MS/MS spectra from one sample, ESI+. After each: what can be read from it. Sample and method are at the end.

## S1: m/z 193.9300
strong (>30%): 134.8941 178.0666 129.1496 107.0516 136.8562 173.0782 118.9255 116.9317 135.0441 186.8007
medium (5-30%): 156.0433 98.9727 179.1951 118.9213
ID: Reads as inorganic or metal-containing ion. A better scan would help confirm this. Observed at 7 s. Energy setting: 15.

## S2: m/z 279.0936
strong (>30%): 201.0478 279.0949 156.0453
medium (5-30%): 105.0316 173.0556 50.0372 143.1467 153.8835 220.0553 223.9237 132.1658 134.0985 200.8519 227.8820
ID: Tentatively Triphenylphosphine oxide, O=P(c1ccccc1)(c1ccccc1)c1ccccc1 (C18H15OP, [M+H]+). Some main peaks are unassigned, so the spectrum may be mixed. Observed at 32 s. Energy setting: 15.

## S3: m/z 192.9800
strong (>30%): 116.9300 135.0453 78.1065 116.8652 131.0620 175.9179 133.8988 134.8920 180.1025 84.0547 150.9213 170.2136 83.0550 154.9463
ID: Formula: undetermined. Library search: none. Observed at 46 s. Energy setting: 15.

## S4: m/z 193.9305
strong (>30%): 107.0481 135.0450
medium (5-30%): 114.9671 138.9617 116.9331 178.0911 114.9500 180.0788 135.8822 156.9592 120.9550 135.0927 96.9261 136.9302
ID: Formula: undetermined. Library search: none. The spectrum may be mixed. Observed at 52 s. Energy setting: 15.

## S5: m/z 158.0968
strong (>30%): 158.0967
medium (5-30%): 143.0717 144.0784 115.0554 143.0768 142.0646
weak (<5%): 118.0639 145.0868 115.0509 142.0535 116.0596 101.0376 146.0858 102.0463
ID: Tentative composition C11H12N+. This spectrum alone may not be enough to confirm it. The spectrum may be mixed. Observed at 53 s. Energy setting: 15.

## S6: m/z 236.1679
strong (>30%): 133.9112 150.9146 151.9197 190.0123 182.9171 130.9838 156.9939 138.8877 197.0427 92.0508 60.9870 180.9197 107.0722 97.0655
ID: Formula: undetermined. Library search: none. Observed at 57 s. Energy setting: 15.

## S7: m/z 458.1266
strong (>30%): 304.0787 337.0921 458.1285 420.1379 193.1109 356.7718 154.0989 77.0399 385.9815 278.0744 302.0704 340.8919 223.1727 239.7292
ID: Tentative formulas, best first: C26H18F2N3O3+, score 0.24. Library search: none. Observed at 61 s. Energy setting: 15.

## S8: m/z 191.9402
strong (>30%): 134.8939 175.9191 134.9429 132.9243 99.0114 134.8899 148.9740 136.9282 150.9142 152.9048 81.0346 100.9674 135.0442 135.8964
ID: Reads as inorganic or metal-containing ion. A better scan would help confirm this. Observed at 72 s. Energy setting: 15.

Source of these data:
MS platform: Waters SYNAPT G2-S
